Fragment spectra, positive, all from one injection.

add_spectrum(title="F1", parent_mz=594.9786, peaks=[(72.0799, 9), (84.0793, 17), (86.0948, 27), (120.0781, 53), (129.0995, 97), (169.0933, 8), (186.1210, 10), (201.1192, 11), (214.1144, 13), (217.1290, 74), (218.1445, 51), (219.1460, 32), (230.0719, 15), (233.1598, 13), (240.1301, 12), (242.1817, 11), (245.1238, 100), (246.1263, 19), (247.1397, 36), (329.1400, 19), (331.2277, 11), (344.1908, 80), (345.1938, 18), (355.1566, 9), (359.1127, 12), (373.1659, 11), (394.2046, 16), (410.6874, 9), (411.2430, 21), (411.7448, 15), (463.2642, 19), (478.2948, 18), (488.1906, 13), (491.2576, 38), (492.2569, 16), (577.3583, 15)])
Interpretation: Low-mass fragments fit 86.0948 C5H12N+, 84.0793 C5H10N+, 72.0799 C4H10N+. Possible markers: 86.0948 (leucine or isoleucine immonium), 84.0793 (lysine or pipecolate immonium). No formula scored well. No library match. It comes off at 4.2 min.

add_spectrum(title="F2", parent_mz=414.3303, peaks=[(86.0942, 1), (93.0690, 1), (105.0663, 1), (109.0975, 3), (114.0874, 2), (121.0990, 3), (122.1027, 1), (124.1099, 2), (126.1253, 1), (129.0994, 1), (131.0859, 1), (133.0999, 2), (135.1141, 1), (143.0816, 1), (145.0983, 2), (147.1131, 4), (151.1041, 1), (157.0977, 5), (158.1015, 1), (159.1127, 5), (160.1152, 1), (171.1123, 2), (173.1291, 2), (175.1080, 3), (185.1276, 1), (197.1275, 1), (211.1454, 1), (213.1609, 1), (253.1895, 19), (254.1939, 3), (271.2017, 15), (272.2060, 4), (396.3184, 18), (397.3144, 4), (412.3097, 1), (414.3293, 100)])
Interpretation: Ion formula C27H44NO2+; adduct and structure open. A better scan would help confirm this. It comes off at 3.9 min.

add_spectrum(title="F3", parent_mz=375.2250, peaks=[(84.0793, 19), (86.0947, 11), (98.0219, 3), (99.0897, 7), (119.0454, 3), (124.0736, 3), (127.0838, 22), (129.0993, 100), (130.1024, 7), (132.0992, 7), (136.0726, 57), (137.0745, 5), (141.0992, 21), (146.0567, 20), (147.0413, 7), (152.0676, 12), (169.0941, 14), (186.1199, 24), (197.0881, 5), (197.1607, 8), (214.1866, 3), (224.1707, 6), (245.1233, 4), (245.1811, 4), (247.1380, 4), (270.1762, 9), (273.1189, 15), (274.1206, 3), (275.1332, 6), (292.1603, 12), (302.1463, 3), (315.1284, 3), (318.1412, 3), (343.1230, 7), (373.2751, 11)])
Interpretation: Low-mass fragments fit 99.0897 C5H11N2+, 86.0947 C5H12N+, 84.0793 C5H10N+. Possible markers: 84.0793 (lysine or pipecolate immonium). No formula scored well. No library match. It comes off at 3.3 min.

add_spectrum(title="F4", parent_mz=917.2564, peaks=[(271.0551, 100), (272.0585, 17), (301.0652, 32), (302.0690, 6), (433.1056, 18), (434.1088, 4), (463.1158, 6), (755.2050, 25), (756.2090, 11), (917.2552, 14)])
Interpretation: Ion formula probably C43H49O22+. It comes off at 3.3 min.

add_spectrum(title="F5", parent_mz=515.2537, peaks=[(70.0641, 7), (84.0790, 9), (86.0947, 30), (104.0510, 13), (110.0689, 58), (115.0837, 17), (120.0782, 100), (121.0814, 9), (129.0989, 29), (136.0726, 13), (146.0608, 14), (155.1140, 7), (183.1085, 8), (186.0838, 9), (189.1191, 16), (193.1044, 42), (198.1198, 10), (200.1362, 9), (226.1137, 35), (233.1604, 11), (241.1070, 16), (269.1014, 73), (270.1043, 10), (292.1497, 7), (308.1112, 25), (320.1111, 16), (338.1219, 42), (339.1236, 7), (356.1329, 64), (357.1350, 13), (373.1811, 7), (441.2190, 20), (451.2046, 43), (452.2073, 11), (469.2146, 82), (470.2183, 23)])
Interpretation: Low-mass fragments fit 86.0947 C5H12N+, 84.0790 C5H10N+, 70.0641 C4H8N+. Possible markers: 86.0947 (leucine or isoleucine immonium). No formula scored well. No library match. It comes off at 3.7 min.

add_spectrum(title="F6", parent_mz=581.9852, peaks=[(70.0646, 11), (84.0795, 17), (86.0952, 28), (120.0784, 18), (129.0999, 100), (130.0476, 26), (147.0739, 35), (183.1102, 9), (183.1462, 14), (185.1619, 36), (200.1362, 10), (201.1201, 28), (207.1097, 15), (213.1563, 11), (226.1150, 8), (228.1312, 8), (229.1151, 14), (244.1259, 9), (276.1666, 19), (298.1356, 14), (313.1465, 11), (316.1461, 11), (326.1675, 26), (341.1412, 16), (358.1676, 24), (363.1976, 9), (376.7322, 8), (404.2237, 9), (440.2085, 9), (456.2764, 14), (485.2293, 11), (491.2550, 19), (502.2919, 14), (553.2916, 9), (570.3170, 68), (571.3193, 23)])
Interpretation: Low-mass fragments fit 147.0739 C5H11N2O3+, 86.0952 C5H12N+, 84.0795 C5H10N+, 70.0646 C4H8N+. Possible markers: 86.0952 (leucine or isoleucine immonium), 84.0795 (lysine or pipecolate immonium). No formula scored well. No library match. It comes off at 3.5 min.

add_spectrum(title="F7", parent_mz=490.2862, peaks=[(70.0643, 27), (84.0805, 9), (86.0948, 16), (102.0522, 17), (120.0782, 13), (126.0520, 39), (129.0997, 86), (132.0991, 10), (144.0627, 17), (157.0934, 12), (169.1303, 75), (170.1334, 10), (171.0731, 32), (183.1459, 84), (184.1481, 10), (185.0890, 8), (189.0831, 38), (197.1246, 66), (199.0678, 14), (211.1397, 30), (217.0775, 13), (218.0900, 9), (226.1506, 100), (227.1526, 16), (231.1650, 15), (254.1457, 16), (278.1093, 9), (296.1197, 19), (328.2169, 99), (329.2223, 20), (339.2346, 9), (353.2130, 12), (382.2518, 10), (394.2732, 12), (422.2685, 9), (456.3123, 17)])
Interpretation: Low-mass fragments fit 86.0948 C5H12N+, 84.0805 C5H10N+, 70.0643 C4H8N+. Possible markers: 86.0948 (leucine or isoleucine immonium), 70.0643 (proline immonium). No formula scored well. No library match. It comes off at 3.4 min.

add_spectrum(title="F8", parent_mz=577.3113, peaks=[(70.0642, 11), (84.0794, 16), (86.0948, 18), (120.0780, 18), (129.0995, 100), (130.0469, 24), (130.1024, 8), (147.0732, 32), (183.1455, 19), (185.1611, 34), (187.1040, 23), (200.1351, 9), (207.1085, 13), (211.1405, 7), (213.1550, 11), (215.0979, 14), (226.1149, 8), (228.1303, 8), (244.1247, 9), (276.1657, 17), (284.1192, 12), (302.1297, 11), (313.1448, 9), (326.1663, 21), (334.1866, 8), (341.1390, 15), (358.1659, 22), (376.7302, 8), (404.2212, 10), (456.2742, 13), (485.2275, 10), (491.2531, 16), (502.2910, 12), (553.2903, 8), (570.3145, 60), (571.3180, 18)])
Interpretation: Low-mass fragments fit 86.0948 C5H12N+, 84.0794 C5H10N+, 70.0642 C4H8N+. Possible markers: 86.0948 (leucine or isoleucine immonium), 84.0794 (lysine or pipecolate immonium). No formula scored well. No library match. It comes off at 3.4 min.

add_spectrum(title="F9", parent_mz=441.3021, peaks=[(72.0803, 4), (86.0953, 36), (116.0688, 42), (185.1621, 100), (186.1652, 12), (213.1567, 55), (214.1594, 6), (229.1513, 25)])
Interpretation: C22H41N4O5+; most likely C22H40N4O5 as [M+H]+. No structure assigned. A better scan would help confirm this. (p = 0.88). It comes off at 3.5 min.
Peak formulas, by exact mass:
229.1513 C11H21N2O3+
213.1567 C11H21N2O2+
185.1621 C10H21N2O+
116.0688 C5H10NO2+
86.0953 C5H12N+
72.0803 C4H10N+

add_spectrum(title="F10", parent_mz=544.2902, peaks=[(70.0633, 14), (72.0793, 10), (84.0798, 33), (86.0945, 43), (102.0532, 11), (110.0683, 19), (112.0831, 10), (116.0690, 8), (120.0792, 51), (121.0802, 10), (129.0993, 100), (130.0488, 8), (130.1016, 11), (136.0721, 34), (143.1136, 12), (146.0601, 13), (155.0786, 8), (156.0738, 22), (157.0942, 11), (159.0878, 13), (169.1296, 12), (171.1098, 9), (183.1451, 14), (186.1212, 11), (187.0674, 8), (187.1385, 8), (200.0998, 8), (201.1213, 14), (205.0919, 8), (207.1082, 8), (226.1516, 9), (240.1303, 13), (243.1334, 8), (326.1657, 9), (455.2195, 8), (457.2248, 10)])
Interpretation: Low-mass fragments fit 130.0488 C5H8NO3+, 116.0690 C5H10NO2+, 102.0532 C4H8NO2+, 86.0945 C5H12N+, 84.0798 C5H10N+, 72.0793 C4H10N+, 70.0633 C4H8N+. Possible markers: 86.0945 (leucine or isoleucine immonium), 84.0798 (lysine or pipecolate immonium). No formula scored well. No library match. It comes off at 3.4 min.

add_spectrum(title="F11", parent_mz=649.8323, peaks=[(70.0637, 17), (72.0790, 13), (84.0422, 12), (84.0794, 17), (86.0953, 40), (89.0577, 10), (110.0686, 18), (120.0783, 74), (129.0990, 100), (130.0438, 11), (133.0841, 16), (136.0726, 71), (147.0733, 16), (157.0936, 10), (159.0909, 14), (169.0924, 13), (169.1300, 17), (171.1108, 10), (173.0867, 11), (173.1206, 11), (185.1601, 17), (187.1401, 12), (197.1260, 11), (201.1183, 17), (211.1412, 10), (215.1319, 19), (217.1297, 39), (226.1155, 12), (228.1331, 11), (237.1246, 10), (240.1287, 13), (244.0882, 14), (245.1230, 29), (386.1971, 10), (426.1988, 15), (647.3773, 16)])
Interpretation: Low-mass fragments fit 89.0577 C4H9O2+, 86.0953 C5H12N+, 84.0794 C5H10N+, 72.0790 C4H10N+, 70.0637 C4H8N+. Possible markers: 86.0953 (leucine or isoleucine immonium), 84.0794 (lysine or pipecolate immonium), 70.0637 (proline immonium). No formula scored well. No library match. It comes off at 3.9 min.

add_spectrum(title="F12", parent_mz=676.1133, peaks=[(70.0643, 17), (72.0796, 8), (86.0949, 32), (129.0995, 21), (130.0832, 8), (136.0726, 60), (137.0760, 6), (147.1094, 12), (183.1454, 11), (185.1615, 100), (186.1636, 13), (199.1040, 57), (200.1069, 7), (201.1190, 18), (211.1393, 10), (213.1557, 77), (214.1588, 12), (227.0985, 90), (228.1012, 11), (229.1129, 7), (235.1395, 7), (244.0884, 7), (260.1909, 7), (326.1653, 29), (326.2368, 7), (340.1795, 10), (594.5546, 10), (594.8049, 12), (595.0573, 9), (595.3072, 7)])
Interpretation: Low-mass fragments fit 86.0949 C5H12N+, 72.0796 C4H10N+, 70.0643 C4H8N+. Possible markers: 86.0949 (leucine or isoleucine immonium), 70.0643 (proline immonium). No formula scored well. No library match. It comes off at 3.9 min.

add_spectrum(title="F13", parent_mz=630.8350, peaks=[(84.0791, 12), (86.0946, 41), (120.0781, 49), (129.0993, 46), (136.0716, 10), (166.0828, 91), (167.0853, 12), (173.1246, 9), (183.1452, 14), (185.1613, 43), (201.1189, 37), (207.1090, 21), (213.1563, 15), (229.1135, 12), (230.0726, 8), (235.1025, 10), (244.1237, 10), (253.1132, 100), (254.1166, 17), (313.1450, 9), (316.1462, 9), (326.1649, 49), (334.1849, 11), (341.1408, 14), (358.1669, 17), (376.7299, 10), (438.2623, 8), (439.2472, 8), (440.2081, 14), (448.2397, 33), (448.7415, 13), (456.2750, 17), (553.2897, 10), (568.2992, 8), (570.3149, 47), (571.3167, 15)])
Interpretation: Low-mass fragments fit 86.0946 C5H12N+, 84.0791 C5H10N+. Possible markers: 86.0946 (leucine or isoleucine immonium). No formula scored well. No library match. It comes off at 3.8 min.

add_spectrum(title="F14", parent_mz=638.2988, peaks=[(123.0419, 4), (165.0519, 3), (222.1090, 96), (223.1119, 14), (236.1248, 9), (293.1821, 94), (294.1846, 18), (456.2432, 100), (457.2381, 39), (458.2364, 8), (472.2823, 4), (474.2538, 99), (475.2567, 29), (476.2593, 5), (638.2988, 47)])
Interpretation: Tentatively O=C(CCc1ccc(O)c(O)c1)NCCCCN(CCCNC(=O)CCc1ccc(O)c(O)c1)C(=O)CCc1ccc(O)c(O)c1 (C34H43N3O9, [M+H]+). (p = 0.59). It comes off at 3.6 min.
Peak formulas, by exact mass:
638.2988 precursor
457.2381 C23H37O9+
293.1821 C16H25N2O3+
236.1248 C13H18NO3+
222.1090 C12H16NO3+
Chance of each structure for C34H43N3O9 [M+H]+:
O=C(CCc1ccc(O)c(O)c1)NCCCCN(CCCNC(=O)CCc1ccc(O)c(O)c1)C(=O)CCc1ccc(O)c(O)c1: 59%
none of these: 41%

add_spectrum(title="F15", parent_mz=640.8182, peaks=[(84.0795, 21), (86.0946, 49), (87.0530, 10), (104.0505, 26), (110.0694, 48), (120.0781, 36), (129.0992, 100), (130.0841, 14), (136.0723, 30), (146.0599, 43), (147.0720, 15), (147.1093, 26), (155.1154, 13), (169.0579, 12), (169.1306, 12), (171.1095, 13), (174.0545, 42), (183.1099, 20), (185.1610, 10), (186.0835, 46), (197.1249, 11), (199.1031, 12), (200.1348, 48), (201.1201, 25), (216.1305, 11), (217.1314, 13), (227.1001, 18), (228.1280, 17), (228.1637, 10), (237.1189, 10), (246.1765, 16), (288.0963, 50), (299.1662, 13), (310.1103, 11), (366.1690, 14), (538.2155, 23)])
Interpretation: Low-mass fragments fit 86.0946 C5H12N+, 84.0795 C5H10N+. Possible markers: 86.0946 (leucine or isoleucine immonium), 84.0795 (lysine or pipecolate immonium). No formula scored well. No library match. It comes off at 3.7 min.

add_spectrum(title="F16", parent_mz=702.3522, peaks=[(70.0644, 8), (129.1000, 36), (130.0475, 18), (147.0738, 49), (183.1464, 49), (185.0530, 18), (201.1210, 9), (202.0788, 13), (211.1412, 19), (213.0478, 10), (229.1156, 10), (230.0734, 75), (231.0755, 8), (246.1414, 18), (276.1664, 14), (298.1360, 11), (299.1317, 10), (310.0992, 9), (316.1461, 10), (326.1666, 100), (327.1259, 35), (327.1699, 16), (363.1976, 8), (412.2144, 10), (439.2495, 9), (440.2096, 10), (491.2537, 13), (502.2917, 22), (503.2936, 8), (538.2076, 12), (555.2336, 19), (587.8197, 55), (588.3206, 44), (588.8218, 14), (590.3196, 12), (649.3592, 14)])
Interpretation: Low-mass fragments fit 147.0738 C5H11N2O3+, 70.0644 C4H8N+. No formula scored well. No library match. It comes off at 3.6 min.

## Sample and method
Organism: Solanum tuberosum
Mass spectrometer: maXis
Preparation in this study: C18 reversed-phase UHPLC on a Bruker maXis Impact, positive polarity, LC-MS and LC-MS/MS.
This injection: method: C18 RP-UHPLC, positive mode, maXis Impact
Title: Food potato 2018
